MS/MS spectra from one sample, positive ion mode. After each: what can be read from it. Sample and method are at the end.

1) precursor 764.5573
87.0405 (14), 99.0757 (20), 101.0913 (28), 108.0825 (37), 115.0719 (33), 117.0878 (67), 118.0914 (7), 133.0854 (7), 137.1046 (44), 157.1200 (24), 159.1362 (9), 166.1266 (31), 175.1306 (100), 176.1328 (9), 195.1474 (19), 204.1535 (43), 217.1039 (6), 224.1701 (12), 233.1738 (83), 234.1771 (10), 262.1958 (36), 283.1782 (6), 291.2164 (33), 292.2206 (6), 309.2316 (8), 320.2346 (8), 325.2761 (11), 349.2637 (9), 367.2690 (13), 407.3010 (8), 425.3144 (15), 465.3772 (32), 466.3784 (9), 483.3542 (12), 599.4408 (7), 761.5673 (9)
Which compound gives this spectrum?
Composition C42H79NNaO9+; not identified further. Another ion of the same compound would help confirm this. Much of the strong signal is not assigned to this ion. It comes off at 6.2 min.

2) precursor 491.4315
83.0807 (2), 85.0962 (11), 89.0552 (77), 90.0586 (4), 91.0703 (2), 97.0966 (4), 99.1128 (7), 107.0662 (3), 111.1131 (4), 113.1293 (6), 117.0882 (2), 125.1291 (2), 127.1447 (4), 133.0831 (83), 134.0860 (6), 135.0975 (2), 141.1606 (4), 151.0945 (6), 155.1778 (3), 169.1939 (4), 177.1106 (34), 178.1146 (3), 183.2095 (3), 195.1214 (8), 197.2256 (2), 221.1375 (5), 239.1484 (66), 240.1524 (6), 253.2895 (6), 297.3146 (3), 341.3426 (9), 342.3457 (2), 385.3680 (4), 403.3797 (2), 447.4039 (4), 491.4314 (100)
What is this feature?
Ion C28H59O6+, likely [M+H]+ of C28H58O6; structure open. It comes off at 6.1 min.

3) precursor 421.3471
85.0966 (12), 109.0975 (3), 121.0979 (2), 123.1133 (2), 127.1452 (15), 133.0984 (2), 135.1161 (2), 149.0208 (38), 150.0238 (3), 161.1286 (3), 163.1460 (2), 167.0320 (6), 171.1168 (2), 173.1315 (9, C13H17+), 174.1378 (3), 175.1117 (2), 175.1465 (5, C13H19+), 177.1638 (2), 189.1613 (2), 191.1788 (7, C14H23+), 193.1568 (2), 199.1475 (3), 203.1397 (2), 203.1810 (2), 207.1729 (2), 217.1581 (96, C15H21O+), 218.1623 (10), 225.1633 (2), 231.1726 (3), 243.1718 (4), 275.1646 (2), 293.1740 (2), 311.2364 (2), 325.2528 (5, C23H33O+), 403.3375 (5, C30H43+), 421.3475 (100, C30H45O+ precursor)
What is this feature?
Best ion formula, uncertain: C30H45O+. This scan alone may not settle the call. Estimated probability 0.78. It comes off at 6.2 min.

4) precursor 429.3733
81.0654 (3), 95.0789 (3), 111.1128 (2), 119.0854 (2, C9H11+), 133.0985 (2), 145.0989 (4, C11H13+), 149.0919 (2), 157.0991 (3, C12H13+), 159.1158 (3, C12H15+), 161.1318 (2, C12H17+), 171.1148 (3, C13H15+), 173.1339 (3), 175.1101 (4, C12H15O+), 175.1466 (2, C13H19+), 177.1258 (3, C12H17O+), 185.1308 (3, C14H17+), 201.1644 (2, C15H21+), 203.1446 (3), 229.1599 (3, C16H21O+), 253.1982 (3), 257.1924 (4), 271.2049 (7, C19H27O+), 287.2719 (3, C21H35+), 295.2423 (2), 353.3233 (4), 357.3122 (4, C25H41O+), 383.3711 (7), 384.3729 (2), 393.3509 (11, C29H45+), 394.3566 (4), 395.3606 (3), 411.3634 (49, C29H47O+), 412.3653 (11), 413.3728 (3), 427.3586 (6), 429.3740 (100, C29H49O2+ precursor)
What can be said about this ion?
Ion C29H49O2+, likely [M+H]+ of C29H48O2; structure open. Estimated probability 0.77. It comes off at 6.3 min.
Candidates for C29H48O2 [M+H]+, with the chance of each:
  0.12 CCC(CCC(C)C1CCC2C3C(=O)C=C4CC(O)CCC4(C)C3CCC12C)C(C)C
  0.08 CCC(CCC(C)C1CCC2C3C(C=O)=C4CC(O)CCC4(C)C3CCC12C)C(C)C
  0.04 Stigmastane-3,6-dione, CCC(CCC(C)C1CCC2C3CC(=O)C4CC(=O)CCC4(C)C3CCC12C)C(C)C
  0.76 none of these

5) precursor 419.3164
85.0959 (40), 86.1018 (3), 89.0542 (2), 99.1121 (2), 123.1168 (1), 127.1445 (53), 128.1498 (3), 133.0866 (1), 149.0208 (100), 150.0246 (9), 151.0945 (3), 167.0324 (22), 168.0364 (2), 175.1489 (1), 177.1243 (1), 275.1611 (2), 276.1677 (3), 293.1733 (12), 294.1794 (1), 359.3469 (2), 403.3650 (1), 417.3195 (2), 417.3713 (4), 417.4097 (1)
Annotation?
Composition C26H43O4+; not identified further. This scan alone may not settle the call. Much of the strong signal is not assigned to this ion. It comes off at 6.2 min.

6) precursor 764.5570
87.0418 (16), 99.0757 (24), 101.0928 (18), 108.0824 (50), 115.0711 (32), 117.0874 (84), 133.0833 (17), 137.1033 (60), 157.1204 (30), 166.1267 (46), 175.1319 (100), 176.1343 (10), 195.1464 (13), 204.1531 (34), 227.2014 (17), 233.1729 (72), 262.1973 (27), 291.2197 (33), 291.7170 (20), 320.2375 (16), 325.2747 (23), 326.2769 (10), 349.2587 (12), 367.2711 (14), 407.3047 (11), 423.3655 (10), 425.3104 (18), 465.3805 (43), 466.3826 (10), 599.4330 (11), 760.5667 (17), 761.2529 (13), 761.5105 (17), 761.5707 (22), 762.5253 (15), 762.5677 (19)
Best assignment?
Best ion formula, uncertain: C42H79NNaO9+. Another ion of the same compound would help confirm this. It comes off at 6.2 min.

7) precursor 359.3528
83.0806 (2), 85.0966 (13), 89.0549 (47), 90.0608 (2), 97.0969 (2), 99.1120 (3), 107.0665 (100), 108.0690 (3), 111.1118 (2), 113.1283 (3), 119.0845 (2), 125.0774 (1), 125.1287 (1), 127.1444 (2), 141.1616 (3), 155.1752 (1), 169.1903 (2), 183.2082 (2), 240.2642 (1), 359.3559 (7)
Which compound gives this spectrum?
Composition C22H47O3+; not identified further. This scan alone may not settle the call. Much of the strong signal is not assigned to this ion. It comes off at 6.1 min.

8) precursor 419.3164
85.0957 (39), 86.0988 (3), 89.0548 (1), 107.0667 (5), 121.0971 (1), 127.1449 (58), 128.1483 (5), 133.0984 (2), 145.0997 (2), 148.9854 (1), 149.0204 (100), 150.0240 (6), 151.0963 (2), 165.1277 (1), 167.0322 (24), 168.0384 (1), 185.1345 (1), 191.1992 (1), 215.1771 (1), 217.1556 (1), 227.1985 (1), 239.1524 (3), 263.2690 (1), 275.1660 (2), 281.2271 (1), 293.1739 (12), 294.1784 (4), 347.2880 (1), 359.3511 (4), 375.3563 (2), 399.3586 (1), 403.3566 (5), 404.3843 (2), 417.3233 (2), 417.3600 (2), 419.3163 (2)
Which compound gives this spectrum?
Composition C26H43O4+; not identified further. This scan alone may not settle the call. Much of the strong signal is not assigned to this ion. It comes off at 6.1 min.

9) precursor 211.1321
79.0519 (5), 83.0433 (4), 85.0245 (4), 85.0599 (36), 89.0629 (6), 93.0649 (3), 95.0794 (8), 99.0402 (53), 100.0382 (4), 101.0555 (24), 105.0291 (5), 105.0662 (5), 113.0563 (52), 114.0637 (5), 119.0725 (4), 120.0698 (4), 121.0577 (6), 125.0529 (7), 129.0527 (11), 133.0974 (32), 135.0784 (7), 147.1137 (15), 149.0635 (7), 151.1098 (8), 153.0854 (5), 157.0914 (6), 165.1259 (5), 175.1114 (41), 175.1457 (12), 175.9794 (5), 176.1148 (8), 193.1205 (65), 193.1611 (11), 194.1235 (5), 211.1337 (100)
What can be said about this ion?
Composition C12H19O3+; not identified further. This scan alone may not settle the call. Much of the strong signal is not assigned to this ion. It comes off at 6.2 min.

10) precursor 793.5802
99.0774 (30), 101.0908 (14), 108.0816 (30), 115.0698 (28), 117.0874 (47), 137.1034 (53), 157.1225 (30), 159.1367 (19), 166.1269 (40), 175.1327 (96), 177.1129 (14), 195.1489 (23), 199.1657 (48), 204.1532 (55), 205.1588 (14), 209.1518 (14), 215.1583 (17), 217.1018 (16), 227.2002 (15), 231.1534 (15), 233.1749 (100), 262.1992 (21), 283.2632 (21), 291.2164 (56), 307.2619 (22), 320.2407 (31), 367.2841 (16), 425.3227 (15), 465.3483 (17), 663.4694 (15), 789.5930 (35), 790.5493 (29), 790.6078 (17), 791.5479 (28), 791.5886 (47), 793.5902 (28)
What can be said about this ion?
Best ion formula, uncertain: C44H83NaO8P+. Another ion of the same compound would help confirm this. It comes off at 6.3 min.

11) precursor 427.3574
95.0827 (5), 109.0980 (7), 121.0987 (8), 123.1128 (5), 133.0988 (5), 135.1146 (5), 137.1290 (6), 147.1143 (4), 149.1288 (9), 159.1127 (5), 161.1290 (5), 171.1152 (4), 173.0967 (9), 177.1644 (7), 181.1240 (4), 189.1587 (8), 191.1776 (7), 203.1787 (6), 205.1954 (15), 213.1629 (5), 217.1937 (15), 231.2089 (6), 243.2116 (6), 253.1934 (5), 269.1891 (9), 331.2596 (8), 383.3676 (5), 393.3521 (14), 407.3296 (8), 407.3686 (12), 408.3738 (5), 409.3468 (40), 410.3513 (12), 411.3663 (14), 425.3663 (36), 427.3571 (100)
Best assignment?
Composition C29H47O2+; not identified further. It comes off at 6.2 min.

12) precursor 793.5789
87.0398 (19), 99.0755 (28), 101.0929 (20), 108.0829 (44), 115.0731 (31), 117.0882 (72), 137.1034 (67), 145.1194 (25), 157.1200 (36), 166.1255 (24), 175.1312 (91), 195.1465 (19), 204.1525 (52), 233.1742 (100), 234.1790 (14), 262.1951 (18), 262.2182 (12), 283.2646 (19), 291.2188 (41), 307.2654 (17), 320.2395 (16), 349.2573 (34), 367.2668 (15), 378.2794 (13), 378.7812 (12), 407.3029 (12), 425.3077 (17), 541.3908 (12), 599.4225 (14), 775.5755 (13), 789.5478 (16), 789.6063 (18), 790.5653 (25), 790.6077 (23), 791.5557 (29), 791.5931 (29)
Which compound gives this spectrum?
Best ion formula, uncertain: C44H83NaO8P+. Another ion of the same compound would help confirm this. It comes off at 6.3 min.

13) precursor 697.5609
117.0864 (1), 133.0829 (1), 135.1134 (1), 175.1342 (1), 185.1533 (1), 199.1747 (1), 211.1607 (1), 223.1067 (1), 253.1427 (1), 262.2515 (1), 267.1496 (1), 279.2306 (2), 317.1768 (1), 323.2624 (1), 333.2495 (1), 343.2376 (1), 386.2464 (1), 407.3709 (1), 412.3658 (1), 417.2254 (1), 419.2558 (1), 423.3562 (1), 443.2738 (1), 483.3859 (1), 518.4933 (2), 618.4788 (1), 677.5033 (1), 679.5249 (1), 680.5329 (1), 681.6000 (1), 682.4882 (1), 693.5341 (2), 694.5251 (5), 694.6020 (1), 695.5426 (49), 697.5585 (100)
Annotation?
Candidate ion formulas, none certain: C42H73N4O4+ (70% of fragment height). It comes off at 6.3 min.

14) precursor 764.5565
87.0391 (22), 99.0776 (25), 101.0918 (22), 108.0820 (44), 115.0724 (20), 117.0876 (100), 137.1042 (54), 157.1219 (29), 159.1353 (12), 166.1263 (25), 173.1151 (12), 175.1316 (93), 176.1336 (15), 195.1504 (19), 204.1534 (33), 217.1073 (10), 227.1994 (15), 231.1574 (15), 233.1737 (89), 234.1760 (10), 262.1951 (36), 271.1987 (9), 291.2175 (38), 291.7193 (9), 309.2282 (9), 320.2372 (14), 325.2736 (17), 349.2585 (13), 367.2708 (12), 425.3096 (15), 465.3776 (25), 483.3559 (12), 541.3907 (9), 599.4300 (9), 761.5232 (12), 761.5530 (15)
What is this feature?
Best ion formula, uncertain: C42H79NNaO9+. Another ion of the same compound would help confirm this. It comes off at 6.2 min.

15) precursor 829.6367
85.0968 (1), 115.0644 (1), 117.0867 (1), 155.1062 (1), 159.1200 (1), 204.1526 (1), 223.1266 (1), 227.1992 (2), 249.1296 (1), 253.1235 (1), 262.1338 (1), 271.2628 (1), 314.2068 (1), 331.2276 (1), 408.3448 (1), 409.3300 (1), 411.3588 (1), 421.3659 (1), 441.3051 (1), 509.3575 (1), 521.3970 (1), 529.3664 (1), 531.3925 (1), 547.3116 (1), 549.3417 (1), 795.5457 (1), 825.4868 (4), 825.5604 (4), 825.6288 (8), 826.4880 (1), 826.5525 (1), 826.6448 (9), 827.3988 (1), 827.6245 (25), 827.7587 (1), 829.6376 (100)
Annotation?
Best ion formula, uncertain: C46H90N2O8P+. Another ion of the same compound would help confirm this. It comes off at 6.2 min.

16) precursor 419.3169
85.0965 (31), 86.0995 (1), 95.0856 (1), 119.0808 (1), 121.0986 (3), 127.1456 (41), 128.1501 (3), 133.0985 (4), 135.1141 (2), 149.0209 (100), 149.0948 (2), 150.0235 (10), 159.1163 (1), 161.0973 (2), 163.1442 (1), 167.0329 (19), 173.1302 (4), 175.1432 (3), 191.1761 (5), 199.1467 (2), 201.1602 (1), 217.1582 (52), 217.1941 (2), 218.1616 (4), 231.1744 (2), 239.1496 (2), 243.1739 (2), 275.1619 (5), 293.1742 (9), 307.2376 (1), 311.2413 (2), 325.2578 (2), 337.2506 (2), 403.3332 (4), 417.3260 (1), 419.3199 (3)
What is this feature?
Composition C26H43O4+; not identified further. This scan alone may not settle the call. Much of the strong signal is not assigned to this ion. It comes off at 6.2 min.

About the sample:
Source: Homo sapiens
MS platform: maXis
Sample: material: skin; clinical group: healthy
Study: DrugMetabolism
Accession: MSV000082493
